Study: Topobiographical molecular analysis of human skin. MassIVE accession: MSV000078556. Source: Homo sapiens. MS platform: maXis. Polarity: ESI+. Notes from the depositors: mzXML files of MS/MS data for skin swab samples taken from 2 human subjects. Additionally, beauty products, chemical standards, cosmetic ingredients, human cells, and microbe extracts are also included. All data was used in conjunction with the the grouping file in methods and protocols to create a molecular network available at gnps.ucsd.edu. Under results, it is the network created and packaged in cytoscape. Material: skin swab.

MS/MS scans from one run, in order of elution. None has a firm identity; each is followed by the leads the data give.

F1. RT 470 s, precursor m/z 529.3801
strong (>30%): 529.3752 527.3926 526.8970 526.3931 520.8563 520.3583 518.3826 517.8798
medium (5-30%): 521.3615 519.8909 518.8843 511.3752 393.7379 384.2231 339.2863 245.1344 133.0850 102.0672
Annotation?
Best ion formula, uncertain: C33H51O5+. The selected precursor is its M+2 isotope peak.

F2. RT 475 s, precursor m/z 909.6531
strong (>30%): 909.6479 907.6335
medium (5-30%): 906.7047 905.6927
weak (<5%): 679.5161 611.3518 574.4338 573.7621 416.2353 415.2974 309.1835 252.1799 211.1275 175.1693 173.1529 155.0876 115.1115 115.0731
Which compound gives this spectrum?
Best ion formula, uncertain: C46H94NaO15+. This ion alone may not settle the call.

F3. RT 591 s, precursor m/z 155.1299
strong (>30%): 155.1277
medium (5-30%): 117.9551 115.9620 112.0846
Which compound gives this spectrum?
Ion C7H15N4+, likely [M+H]+ of C7H14N4; structure open. This scan alone may not settle the call. Confidence 0.76.
Ranked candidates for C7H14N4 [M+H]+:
  1,3,5-triazatricyclo[3.3.1.13,7]decan-7-amine, NC12CN3CN(CN(C3)C1)C2, p=19%
  something else, p=81%
Peak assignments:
  m/z 112.0846 C5H10N3+ (C2H5N lost)
  m/z 155.1277 C7H15N4+ precursor
